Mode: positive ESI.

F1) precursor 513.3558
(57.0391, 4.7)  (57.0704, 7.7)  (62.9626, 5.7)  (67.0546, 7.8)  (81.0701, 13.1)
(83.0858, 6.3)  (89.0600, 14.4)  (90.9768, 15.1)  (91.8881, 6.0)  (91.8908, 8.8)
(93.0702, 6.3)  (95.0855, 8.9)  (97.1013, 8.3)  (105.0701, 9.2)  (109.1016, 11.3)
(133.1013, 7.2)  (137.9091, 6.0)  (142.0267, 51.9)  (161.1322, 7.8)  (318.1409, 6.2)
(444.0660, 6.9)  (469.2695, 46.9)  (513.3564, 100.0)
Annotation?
Ion formula probably C30H50NaO5+. Another ion of the same compound would help confirm this. RT 399 s.
Peaks: 513.3564 C30H50NaO5+ (precursor); 161.1322 C12H17+; 142.0267 C6H6O4+•; 133.1013 C10H13+; 109.1016 C8H13+; 105.0701 C8H9+; 97.1013 C7H13+; 95.0855 C7H11+; 93.0702 C7H9+; 83.0858 C6H11+; 81.0701 C6H9+; 67.0546 C5H7+; 57.0704 C4H9+

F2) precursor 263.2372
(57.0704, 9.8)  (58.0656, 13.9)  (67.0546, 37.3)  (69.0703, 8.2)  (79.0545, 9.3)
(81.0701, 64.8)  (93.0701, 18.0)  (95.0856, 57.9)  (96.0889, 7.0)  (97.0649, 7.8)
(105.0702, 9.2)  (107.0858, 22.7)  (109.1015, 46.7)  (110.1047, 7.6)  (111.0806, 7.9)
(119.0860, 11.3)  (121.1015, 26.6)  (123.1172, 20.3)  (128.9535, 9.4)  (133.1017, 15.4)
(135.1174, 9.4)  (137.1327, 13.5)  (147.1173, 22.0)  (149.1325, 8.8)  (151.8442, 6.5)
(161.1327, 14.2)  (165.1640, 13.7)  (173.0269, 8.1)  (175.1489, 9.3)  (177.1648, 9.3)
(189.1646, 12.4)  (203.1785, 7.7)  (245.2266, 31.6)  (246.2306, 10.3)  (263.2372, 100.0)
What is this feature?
Composition C18H31O+; not identified further. Likely class: Fatty Acyls. RT 400 s.
Peaks: 263.2372 C18H31O+ (precursor); 245.2266 C18H29+; 189.1646 C14H21+; 177.1648 C13H21+; 175.1489 C13H19+; 165.1640 C12H21+; 161.1327 C12H17+; 149.1325 C11H17+; 147.1173 C11H15+; 137.1327 C10H17+; 135.1174 C10H15+; 133.1017 C10H13+; 123.1172 C9H15+; 121.1015 C9H13+; 119.0860 C9H11+; 111.0806 C7H11O+; 109.1015 C8H13+; 107.0858 C8H11+; 105.0702 C8H9+; 97.0649 C6H9O+; 95.0856 C7H11+; 93.0701 C7H9+; 81.0701 C6H9+; 79.0545 C6H7+; 69.0703 C5H9+; 67.0546 C5H7+; 57.0704 C4H9+

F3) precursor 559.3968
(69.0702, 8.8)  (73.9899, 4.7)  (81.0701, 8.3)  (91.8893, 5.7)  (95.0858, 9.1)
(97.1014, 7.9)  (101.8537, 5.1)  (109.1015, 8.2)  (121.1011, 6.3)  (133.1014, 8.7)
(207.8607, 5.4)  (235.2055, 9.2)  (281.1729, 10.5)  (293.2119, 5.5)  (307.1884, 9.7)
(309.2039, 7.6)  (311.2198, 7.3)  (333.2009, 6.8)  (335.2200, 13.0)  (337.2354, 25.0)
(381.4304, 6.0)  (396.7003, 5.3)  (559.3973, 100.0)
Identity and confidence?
Fragments with one fitting formula: 133.1014 C10H13+, 121.1011 C9H13+, 109.1015 C8H13+, 97.1014 C7H13+, 95.0858 C7H11+, 81.0701 C6H9+, 69.0702 C5H9+. No confident formula. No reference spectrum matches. RT 401 s.

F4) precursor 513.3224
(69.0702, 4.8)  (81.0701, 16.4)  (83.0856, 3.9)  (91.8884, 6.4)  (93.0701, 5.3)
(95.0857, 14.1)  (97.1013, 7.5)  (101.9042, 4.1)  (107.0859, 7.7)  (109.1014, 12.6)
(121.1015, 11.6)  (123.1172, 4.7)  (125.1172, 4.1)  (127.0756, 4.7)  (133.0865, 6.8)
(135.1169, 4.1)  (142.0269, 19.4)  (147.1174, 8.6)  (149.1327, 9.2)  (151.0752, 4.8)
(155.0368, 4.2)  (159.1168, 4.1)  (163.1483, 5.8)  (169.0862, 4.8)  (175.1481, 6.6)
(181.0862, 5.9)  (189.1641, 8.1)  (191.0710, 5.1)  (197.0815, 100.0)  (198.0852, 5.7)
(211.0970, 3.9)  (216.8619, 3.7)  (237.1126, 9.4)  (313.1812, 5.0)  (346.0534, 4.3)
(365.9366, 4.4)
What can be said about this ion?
C31H45O6+; most likely C31H44O6 as [M+H]+. No structure assigned. This scan alone may not settle the call. RT 402 s.
Peaks: 313.1812 C20H25O3+; 237.1126 C13H17O4+; 197.0815 C10H13O4+; 191.0710 C11H11O3+; 189.1641 C14H21+; 181.0862 C10H13O3+; 175.1481 C13H19+; 169.0862 C9H13O3+; 163.1483 C12H19+; 159.1168 C12H15+; 151.0752 C9H11O2+; 149.1327 C11H17+; 147.1174 C11H15+; 142.0269 C6H6O4+•; 135.1169 C10H15+; 127.0756 C7H11O2+; 123.1172 C9H15+; 121.1015 C9H13+; 109.1014 C8H13+; 107.0859 C8H11+; 97.1013 C7H13+; 95.0857 C7H11+; 93.0701 C7H9+; 81.0701 C6H9+; 69.0702 C5H9+

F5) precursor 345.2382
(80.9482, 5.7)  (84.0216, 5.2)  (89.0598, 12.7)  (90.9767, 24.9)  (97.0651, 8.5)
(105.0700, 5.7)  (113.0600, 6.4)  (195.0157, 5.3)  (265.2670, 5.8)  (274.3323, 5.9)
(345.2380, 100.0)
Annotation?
Fragments with one fitting formula: 113.0600 C6H9O2+, 105.0700 C8H9+, 97.0651 C6H9O+, 89.0598 C4H9O2+. No confident formula. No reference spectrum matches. RT 412 s.

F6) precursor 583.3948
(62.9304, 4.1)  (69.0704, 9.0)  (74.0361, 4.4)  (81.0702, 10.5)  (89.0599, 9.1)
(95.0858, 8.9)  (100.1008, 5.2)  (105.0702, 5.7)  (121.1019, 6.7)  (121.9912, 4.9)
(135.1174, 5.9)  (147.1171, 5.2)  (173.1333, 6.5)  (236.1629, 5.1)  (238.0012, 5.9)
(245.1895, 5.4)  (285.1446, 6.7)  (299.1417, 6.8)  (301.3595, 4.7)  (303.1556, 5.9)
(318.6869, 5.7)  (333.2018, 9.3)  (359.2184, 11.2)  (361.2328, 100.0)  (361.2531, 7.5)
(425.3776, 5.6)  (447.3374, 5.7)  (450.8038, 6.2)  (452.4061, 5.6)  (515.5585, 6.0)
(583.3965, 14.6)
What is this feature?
Fragments with one fitting formula: 173.1333 C13H17+, 147.1171 C11H15+, 135.1174 C10H15+, 121.1019 C9H13+, 105.0702 C8H9+, 95.0858 C7H11+, 89.0599 C4H9O2+, 81.0702 C6H9+, 69.0704 C5H9+. Candidate ion formulas, none certain: C31H55N2O8+ 0.10. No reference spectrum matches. RT 419 s.

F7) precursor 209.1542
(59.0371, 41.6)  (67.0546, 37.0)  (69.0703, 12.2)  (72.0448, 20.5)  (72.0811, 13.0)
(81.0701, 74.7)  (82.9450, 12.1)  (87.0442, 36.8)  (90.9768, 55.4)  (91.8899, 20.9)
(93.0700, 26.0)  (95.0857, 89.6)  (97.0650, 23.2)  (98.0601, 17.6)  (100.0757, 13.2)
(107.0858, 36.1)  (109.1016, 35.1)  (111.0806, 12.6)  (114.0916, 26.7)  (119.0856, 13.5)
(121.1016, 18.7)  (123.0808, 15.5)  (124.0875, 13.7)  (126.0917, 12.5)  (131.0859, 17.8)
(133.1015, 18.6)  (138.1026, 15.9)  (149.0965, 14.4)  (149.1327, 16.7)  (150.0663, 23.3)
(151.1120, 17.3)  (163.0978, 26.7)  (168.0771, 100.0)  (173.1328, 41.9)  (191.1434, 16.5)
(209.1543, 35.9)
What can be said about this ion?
Ion formula probably C13H21O2+. This scan alone may not settle the call. RT 424 s.
Peaks: 209.1543 C13H21O2+ (precursor); 191.1434 C13H19O+; 173.1328 C13H17+; 151.1120 C10H15O+; 149.1327 C11H17+; 149.0965 C10H13O+; 133.1015 C10H13+; 131.0859 C10H11+; 123.0808 C8H11O+; 121.1016 C9H13+; 119.0856 C9H11+; 111.0806 C7H11O+; 109.1016 C8H13+; 107.0858 C8H11+; 97.0650 C6H9O+; 95.0857 C7H11+; 93.0700 C7H9+; 87.0442 C4H7O2+; 81.0701 C6H9+; 69.0703 C5H9+; 67.0546 C5H7+

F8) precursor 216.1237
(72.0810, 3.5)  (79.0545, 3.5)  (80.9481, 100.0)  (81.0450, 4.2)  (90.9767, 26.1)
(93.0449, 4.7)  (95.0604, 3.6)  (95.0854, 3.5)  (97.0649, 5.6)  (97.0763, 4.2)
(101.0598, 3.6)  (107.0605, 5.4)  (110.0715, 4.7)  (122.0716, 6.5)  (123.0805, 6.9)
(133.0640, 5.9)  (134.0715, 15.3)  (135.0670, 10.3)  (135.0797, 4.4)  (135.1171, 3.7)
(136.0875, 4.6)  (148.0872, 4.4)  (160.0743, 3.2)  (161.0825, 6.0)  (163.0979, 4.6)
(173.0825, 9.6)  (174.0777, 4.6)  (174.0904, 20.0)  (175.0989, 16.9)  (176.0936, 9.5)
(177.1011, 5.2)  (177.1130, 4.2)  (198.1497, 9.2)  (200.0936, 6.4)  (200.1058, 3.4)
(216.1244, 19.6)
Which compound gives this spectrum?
Fragments with one fitting formula: 173.0825 C9H9N4+, 161.0825 C8H9N4+, 135.0670 C6H7N4+, 134.0715 C7H8N3+, 123.0805 C8H11O+, 122.0716 C6H8N3+, 107.0605 C6H7N2+, 97.0649 C6H9O+. No confident formula. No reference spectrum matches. RT 441 s.

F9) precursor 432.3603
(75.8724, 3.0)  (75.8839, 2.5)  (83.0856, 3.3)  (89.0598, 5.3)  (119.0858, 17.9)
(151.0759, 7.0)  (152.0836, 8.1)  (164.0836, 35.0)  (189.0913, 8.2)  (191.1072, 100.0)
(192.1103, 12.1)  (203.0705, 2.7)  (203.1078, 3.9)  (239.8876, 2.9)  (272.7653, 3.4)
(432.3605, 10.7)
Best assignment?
Fragments with one fitting formula: 151.0759 C9H11O2+, 119.0858 C9H11+, 89.0598 C4H9O2+. Candidate ion formulas, none certain: C24H51NO3P+ 0.20; C26H46N3O2+ 0.10. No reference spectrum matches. RT 454 s.

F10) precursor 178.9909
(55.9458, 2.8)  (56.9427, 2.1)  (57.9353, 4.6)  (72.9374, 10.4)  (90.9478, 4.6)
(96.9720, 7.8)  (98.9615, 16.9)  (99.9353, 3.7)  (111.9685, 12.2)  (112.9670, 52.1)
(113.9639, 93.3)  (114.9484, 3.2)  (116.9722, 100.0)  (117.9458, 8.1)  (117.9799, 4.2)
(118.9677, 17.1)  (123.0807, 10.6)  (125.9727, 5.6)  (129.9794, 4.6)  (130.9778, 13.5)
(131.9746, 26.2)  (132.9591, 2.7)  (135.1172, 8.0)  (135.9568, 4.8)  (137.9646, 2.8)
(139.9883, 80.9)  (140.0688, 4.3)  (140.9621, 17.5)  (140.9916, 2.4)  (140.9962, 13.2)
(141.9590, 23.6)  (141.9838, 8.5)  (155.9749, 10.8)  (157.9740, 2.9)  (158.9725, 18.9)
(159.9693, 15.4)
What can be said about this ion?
Likely inorganic or metal-containing ion. RT 499 s.

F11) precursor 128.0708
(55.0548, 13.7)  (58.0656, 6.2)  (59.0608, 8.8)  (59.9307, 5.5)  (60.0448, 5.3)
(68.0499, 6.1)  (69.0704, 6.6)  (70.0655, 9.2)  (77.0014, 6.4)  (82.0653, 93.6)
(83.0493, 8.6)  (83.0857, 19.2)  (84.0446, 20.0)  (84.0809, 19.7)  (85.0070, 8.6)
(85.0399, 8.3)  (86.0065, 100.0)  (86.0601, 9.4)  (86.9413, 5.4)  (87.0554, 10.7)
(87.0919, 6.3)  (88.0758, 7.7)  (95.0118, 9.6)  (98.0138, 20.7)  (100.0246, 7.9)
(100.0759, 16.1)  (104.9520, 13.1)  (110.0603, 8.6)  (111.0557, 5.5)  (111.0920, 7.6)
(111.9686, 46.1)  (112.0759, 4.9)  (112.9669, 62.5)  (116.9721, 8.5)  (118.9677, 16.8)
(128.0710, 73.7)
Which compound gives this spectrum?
Ion formula probably C6H10NO2+. RT 500 s.

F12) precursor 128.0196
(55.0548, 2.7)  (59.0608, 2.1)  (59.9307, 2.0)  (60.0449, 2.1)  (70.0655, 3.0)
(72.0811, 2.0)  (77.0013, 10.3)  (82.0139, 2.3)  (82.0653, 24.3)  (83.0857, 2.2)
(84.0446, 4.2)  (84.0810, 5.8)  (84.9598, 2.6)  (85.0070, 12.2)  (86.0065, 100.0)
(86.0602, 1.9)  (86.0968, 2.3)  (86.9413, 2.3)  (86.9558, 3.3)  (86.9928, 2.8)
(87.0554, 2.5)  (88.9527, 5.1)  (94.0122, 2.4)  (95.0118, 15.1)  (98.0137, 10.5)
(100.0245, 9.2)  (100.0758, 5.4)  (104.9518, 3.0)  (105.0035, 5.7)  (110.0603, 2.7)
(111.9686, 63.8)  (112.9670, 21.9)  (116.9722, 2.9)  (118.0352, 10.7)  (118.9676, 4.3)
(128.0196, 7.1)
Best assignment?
No confident formula. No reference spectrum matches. RT 503 s.

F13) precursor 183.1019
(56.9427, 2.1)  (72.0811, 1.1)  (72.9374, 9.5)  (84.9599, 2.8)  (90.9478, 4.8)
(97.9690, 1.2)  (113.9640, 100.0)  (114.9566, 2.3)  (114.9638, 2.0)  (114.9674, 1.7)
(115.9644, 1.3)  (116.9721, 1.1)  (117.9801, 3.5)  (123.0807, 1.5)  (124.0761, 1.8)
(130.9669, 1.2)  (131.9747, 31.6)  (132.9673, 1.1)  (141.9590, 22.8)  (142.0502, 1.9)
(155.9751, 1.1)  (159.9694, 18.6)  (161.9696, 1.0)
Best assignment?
Likely inorganic or metal-containing ion. RT 567 s.

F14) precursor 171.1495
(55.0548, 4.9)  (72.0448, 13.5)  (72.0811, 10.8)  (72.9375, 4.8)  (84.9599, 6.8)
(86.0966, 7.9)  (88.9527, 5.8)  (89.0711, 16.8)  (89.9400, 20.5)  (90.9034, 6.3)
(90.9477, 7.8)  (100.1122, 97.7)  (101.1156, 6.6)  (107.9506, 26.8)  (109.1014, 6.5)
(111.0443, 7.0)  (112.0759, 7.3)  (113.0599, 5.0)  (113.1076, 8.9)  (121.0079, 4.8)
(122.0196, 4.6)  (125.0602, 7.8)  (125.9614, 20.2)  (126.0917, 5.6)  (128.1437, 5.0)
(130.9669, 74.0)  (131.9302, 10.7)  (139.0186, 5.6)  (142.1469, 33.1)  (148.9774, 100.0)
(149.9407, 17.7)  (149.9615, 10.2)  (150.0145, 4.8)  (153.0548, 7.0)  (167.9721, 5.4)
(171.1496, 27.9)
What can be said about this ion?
C9H19N2O+; most likely C9H18N2O as [M+H]+. No structure assigned. Some main peaks are unassigned, so the spectrum may be mixed. RT 594 s.

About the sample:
Organism or sample type: Homo sapiens
Acquired on: Q Exactive
Preparation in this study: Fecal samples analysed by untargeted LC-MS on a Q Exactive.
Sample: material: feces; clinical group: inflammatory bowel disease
Dataset: IBD Stool Samples Metabolomics
MassIVE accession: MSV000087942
